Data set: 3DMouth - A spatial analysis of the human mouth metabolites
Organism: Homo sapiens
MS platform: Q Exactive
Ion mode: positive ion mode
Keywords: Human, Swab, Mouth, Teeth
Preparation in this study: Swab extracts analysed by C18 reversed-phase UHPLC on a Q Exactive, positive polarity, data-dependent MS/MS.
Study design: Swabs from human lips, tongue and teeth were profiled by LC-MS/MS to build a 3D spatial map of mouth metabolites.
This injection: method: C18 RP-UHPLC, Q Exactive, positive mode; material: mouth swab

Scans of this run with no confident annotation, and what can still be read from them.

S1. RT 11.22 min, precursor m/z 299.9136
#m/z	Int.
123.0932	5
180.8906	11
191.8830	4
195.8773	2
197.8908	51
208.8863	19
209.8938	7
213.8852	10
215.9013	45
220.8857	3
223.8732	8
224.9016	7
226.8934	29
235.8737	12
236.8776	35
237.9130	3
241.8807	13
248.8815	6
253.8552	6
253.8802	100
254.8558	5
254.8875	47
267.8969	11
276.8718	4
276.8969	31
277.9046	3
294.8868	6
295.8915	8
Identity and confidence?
Reads as inorganic or metal-containing ion.

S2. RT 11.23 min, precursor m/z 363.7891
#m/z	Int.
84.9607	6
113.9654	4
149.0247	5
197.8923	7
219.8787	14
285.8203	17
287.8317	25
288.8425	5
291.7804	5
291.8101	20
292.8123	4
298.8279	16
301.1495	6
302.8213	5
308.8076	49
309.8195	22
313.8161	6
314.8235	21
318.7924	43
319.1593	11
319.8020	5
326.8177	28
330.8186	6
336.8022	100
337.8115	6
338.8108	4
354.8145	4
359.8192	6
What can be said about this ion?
Reads as inorganic or metal-containing ion.

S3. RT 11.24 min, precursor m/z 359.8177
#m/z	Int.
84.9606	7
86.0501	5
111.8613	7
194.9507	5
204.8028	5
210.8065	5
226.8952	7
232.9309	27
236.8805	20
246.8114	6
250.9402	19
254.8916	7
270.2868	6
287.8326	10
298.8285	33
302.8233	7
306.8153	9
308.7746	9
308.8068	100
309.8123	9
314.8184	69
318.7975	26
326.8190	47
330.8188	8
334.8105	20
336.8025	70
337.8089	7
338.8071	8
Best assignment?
Reads as inorganic or metal-containing ion.

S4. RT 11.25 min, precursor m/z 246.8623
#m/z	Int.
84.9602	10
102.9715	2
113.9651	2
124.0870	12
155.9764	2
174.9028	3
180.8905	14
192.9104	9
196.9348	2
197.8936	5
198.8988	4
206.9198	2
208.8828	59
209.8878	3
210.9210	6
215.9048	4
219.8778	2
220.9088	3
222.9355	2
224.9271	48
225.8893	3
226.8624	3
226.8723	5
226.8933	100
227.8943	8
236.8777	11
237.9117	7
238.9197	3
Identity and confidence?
Reads as inorganic or metal-containing ion.

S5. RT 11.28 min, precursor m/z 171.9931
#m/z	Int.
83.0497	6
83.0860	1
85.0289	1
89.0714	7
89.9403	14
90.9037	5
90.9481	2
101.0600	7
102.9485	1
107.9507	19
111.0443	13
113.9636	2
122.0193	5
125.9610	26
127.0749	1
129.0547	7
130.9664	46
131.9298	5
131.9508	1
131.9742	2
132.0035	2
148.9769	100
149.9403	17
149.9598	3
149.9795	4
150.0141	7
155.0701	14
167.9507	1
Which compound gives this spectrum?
Reads as inorganic or metal-containing ion.

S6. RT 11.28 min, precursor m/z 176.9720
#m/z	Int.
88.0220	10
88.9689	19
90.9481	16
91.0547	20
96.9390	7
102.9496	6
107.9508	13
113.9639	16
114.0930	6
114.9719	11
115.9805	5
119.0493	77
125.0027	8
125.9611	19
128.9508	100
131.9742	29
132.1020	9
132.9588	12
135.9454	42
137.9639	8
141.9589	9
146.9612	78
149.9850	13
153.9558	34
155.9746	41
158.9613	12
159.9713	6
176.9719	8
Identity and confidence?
Reads as inorganic or metal-containing ion.

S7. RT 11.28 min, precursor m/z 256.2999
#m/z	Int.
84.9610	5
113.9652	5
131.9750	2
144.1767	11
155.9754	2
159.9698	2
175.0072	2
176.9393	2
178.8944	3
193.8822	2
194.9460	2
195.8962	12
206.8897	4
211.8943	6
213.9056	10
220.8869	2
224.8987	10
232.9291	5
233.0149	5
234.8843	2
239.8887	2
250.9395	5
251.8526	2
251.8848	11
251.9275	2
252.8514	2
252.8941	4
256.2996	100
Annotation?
Reads as inorganic or metal-containing ion.

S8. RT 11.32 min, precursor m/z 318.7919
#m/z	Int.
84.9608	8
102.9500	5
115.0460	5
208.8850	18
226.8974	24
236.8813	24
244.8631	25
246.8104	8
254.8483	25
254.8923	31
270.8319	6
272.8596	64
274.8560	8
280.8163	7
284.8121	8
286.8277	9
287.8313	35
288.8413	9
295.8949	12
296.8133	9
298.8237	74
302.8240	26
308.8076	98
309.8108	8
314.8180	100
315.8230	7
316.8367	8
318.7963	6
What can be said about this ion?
Reads as inorganic or metal-containing ion.

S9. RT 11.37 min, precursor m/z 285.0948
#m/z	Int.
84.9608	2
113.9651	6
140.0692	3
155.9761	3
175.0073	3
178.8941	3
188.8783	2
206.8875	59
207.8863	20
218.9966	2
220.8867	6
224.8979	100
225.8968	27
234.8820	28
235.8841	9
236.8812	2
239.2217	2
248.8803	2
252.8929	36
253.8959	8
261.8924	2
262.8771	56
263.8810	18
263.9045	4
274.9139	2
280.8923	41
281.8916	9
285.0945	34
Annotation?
Best ion formula, uncertain: C11H18NaO7+. This ion alone may not settle the call. Much of the strong signal is not assigned to this ion.

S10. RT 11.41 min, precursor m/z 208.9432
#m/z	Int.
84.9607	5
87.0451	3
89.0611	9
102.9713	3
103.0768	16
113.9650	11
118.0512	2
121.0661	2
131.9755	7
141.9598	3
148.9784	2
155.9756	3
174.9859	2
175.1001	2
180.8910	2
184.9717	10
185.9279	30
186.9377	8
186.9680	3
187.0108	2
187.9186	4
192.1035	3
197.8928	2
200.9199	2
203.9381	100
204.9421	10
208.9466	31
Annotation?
Reads as inorganic or metal-containing ion.

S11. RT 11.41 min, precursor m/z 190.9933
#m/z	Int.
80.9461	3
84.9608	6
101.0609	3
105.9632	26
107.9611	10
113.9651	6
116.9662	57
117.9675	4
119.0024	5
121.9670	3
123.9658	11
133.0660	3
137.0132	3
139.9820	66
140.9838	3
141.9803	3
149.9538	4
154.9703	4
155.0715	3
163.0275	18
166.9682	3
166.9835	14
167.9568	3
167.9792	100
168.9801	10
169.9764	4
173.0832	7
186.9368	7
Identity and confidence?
Reads as inorganic or metal-containing ion.

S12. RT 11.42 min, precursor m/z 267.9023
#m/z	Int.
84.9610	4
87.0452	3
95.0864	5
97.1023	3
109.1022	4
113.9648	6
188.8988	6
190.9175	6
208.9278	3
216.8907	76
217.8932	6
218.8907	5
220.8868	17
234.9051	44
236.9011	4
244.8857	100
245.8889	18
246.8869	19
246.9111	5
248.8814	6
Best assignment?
Reads as inorganic or metal-containing ion.

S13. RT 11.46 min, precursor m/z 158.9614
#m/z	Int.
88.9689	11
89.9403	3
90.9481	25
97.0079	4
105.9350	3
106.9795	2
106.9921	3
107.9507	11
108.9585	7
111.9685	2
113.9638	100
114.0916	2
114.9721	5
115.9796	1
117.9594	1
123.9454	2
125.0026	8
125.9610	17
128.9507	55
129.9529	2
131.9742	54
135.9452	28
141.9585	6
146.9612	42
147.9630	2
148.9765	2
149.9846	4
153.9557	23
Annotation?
Reads as inorganic or metal-containing ion.

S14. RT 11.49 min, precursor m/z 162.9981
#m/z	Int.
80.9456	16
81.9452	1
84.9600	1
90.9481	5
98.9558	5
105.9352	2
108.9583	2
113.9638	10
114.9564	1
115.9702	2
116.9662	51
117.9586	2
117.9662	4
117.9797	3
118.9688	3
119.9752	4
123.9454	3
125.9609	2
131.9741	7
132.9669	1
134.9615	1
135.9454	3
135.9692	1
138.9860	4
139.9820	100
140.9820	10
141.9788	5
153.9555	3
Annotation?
Reads as inorganic or metal-containing ion.

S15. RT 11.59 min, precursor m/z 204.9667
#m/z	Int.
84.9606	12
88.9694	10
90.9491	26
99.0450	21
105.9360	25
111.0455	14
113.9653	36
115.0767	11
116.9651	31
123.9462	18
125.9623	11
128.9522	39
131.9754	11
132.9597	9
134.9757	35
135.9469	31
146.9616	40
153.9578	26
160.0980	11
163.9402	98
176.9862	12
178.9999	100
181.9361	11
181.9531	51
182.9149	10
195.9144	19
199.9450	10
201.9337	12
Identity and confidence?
Reads as inorganic or metal-containing ion.

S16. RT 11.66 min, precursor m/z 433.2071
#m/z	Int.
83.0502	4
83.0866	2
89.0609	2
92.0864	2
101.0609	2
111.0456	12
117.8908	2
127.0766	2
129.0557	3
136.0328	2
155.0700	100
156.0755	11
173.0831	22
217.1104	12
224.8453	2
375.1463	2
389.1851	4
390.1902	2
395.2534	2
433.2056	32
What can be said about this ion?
Tentatively 1,4,7,14,17,20-hexaoxacyclohexacosane-8,13,21,26-tetrone, O=C1CCCCC(=O)OCCOCCOC(=O)CCCCC(=O)OCCOCCO1 (C20H32O10, [M+H]+). Class: Carboxylic acids and derivatives.
Peaks: 111.0456 C6H7O2+; 155.0700 C8H11O3+; 173.0831 C8H13O4+; 433.2056 C20H33O10+ precursor
Candidates for C20H32O10 [M+H]+, with the chance of each: 0.66 1,4,7,14,17,20-hexaoxacyclohexacosane-8,13,21,26-tetrone, O=C1CCCCC(=O)OCCOCCOC(=O)CCCCC(=O)OCCOCCO1; 0.34 not listed

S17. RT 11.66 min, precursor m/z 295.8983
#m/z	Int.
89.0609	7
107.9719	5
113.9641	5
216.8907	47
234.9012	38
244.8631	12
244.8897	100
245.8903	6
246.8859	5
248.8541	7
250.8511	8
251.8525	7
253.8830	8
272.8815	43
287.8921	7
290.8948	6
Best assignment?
Reads as inorganic or metal-containing ion.

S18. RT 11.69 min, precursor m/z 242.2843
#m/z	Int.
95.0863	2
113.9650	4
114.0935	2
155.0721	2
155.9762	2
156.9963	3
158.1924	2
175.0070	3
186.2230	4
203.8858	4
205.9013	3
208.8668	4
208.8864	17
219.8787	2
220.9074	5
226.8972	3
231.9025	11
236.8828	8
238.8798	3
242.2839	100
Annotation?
Best ion formula, uncertain: C16H36N+. This scan alone may not settle the call.

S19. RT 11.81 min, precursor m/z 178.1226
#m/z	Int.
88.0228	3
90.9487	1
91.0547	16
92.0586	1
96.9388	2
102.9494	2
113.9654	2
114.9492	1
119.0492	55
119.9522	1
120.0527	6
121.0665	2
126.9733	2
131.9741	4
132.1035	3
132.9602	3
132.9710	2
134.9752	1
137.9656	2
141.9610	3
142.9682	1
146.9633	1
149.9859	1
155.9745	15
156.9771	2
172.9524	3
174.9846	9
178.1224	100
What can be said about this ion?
Best ion formula, uncertain: C11H16NO+.
Peaks: 91.0547 C7H7+ (C4H9NO lost); 119.0492 C8H7O+ (C3H9N lost); 178.1224 C11H16NO+ precursor
